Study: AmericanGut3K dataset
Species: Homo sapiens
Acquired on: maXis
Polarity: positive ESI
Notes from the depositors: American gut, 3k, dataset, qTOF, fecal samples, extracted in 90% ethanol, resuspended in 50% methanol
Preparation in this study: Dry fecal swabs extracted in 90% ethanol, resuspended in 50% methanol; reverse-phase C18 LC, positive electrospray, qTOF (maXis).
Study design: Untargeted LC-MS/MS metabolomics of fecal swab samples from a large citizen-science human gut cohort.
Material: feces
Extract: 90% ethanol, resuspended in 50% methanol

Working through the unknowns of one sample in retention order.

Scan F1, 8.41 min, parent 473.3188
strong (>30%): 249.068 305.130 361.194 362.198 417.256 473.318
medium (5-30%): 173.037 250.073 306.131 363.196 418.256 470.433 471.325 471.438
Likely formula C29H45O3P ([M+H]+, ion C29H46O3P+).

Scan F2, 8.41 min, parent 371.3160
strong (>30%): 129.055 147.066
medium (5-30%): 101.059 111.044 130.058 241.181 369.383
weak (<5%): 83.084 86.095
Composition C22H43O4+; not identified further. A better scan would help confirm this. Confidence 0.97.
Peak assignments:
  129.055 C6H9O3+
  111.044 C6H7O2+
  101.059 C5H9O2+

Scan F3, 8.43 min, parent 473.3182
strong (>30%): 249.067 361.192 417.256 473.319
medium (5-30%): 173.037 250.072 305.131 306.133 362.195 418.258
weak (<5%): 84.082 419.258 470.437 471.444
Likely formula C29H45O3P ([M+H]+, ion C29H46O3P+).

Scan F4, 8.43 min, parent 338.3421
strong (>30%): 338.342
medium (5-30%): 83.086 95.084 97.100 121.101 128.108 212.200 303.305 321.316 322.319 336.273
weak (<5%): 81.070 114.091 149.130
Composition C22H44NO+; not identified further.

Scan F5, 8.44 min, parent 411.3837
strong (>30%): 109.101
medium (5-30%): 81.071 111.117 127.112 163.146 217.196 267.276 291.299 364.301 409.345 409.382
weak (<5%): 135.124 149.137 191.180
Likely formula C26H50O3 ([M+H]+, ion C26H51O3+). Confidence 0.76.
Structure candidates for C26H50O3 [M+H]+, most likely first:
  4-(oxolan-2-yl)butan-2-yl octadecanoate, CCCCCCCCCCCCCCCCCC(=O)OC(C)CCC1CCCO1 0.08
  6-(oxiran-2-yl)hexyl octadecanoate, CCCCCCCCCCCCCCCCCC(=O)OCCCCCCC1CO1 0.03
  something else 0.89
Peak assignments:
  127.112 C8H15O+
  111.117 C8H15+
  109.101 C8H13+

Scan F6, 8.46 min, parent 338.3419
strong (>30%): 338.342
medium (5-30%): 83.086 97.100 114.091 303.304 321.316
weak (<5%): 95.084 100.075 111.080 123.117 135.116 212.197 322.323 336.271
Composition C22H44NO+; not identified further. Class: Fatty Acyls. Confidence 1.00.
Peak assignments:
  338.342 C22H44NO+ precursor
  303.304 C22H39+ loss of H2O + NH3
  135.116 C10H15+
  123.117 C9H15+
  114.091 C6H12NO+
  111.080 C7H11O+
  100.075 C5H10NO+
  97.100 C7H13+
  95.084 C7H11+
  83.086 C6H11+

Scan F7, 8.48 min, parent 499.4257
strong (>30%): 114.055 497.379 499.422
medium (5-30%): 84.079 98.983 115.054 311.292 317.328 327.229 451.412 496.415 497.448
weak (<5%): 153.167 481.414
Best ion formula, uncertain: C32H55N2O2+. Confidence 0.80.
Peak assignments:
  499.422 C32H55N2O2+ precursor
  481.414 C32H53N2O+ loss of H2O
  115.054 C9H7+
  114.055 C5H8NO2+

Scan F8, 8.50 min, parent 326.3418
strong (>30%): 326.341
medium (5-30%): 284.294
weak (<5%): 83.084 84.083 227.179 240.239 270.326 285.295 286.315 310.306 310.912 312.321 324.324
Likely formula C21H43NO ([M+H]+, ion C21H44NO+). Confidence 0.76.
Peak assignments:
  326.341 C21H44NO+ precursor
  284.294 C18H38NO+ loss of C3H6

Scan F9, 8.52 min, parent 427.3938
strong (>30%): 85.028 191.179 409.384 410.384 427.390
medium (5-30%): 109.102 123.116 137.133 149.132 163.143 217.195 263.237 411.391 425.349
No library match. No formula scored well. Fragments with one fitting formula: 149.132 C11H17+, 85.028 C4H5O2+.

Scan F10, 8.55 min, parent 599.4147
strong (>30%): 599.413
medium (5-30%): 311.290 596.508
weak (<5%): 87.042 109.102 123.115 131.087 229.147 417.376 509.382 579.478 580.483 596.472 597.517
Best ion formula, uncertain: C33H59O9+. A better scan would help confirm this.

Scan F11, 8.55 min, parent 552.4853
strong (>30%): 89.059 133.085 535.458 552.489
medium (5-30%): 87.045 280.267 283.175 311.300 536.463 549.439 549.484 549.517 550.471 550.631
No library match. No formula scored well. Losses from the precursor: NH3 to 535.458. Fragments with one fitting formula: 89.059 C4H9O2+. Commonly read as 89.059 (polyethylene glycol unit), though other structures fit.

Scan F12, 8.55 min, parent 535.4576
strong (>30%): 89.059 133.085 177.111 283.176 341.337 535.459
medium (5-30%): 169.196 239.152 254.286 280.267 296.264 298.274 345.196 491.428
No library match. No formula scored well. Fragments with one fitting formula: 133.085 C6H13O3+. Commonly read as 133.085 (polyethylene glycol unit), though other structures fit.

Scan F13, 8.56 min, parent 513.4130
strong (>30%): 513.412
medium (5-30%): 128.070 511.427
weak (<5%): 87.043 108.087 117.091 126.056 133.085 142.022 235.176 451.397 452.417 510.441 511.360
Best ion formula, uncertain: C28H58NaO6+. Another ion of the same compound would help confirm this.

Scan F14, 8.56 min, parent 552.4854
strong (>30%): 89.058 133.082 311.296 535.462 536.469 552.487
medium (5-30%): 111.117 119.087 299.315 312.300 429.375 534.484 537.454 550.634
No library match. No formula scored well.

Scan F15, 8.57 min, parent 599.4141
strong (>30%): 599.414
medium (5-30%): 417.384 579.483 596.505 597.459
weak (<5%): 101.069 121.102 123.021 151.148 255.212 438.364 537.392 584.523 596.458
Best ion formula, uncertain: C33H59O9+. A better scan would help confirm this.

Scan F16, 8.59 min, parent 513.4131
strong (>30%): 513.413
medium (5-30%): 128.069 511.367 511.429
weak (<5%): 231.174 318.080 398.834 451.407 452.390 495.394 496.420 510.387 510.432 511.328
Best ion formula, uncertain: C28H58NaO6+. Another ion of the same compound would help confirm this.

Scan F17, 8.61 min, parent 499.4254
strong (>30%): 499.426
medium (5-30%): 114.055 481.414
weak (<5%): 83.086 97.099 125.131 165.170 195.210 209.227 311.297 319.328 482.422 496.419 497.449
Likely formula C32H54N2O2 ([M+H]+, ion C32H55N2O2+). Confidence 0.76.
Peak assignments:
  499.426 C32H55N2O2+ precursor
  482.422 C32H54N2O+•
  481.414 C32H53N2O+ loss of H2O
  195.210 C14H27+
  114.055 C5H8NO2+
  83.086 C6H11+

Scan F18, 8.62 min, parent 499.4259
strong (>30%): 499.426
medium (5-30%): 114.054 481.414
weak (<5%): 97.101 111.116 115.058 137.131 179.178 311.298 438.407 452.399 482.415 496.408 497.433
Best ion formula, uncertain: C32H55N2O2+. Confidence 0.78.
Peak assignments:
  499.426 C32H55N2O2+ precursor
  481.414 C32H53N2O+ loss of H2O
  438.407 C31H52N+ loss of CH3NO2
  114.054 C5H8NO2+
  111.116 C8H15+
  97.101 C7H13+

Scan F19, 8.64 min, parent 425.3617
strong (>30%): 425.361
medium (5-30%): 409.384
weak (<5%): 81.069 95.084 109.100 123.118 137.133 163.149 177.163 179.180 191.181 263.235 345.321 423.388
Best ion formula, uncertain: C26H49O4+. A better scan would help confirm this.

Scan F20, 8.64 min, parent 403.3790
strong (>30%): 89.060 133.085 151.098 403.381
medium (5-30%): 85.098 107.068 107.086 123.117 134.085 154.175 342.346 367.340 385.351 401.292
Composition C24H51O4+; not identified further. A better scan would help confirm this.

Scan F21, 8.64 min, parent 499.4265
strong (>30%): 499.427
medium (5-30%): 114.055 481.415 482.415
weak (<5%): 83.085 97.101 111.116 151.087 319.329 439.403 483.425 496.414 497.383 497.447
Best ion formula, uncertain: C32H55N2O2+. A better scan would help confirm this. Confidence 0.76.
Peak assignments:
  499.427 C32H55N2O2+ precursor
  481.415 C32H53N2O+ loss of H2O
  439.403 C30H51N2+ loss of C2H4O2
  151.087 C8H11N2O+
  114.055 C5H8NO2+
  111.116 C8H15+
  97.101 C7H13+
  83.085 C6H11+

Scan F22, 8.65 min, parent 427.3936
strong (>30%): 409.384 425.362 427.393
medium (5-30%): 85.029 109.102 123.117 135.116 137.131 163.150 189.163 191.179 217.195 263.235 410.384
Composition C30H51O+; not identified further. A better scan would help confirm this.

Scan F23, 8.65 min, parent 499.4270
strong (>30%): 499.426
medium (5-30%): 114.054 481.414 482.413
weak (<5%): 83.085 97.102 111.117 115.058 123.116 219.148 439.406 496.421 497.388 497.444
Best ion formula, uncertain: C32H55N2O2+. A better scan would help confirm this. Confidence 0.76.
Peak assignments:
  499.426 C32H55N2O2+ precursor
  481.414 C32H53N2O+ loss of H2O
  123.116 C9H15+
  114.054 C5H8NO2+
  111.117 C8H15+
  97.102 C7H13+
  83.085 C6H11+

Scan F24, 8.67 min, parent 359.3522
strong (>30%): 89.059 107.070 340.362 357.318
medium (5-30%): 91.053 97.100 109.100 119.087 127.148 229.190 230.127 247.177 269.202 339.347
Composition C22H47O3+; not identified further. A better scan would help confirm this.

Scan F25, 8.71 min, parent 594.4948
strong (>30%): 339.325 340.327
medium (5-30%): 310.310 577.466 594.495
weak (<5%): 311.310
Likely formula C32H64O8 ([M+NH4]+, ion C32H68NO8+). Some main peaks are unassigned, so the spectrum may be mixed.

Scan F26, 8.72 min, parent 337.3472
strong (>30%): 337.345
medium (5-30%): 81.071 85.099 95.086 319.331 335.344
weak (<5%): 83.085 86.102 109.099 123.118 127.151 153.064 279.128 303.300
Best ion formula, uncertain: C23H45O+. A better scan would help confirm this.

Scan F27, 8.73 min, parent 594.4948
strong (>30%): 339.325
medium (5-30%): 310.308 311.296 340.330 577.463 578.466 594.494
Likely formula C32H64O8 ([M+NH4]+, ion C32H68NO8+). Some main peaks are unassigned, so the spectrum may be mixed.

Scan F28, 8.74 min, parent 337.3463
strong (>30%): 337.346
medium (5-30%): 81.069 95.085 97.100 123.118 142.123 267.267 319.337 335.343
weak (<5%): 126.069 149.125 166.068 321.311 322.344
Best ion formula, uncertain: C23H45O+.

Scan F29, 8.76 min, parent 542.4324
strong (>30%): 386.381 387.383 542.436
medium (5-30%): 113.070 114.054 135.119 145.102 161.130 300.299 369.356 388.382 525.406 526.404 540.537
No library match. No formula scored well. Fragments with one fitting formula: 114.054 C5H8NO2+, 113.070 C5H9N2O+.
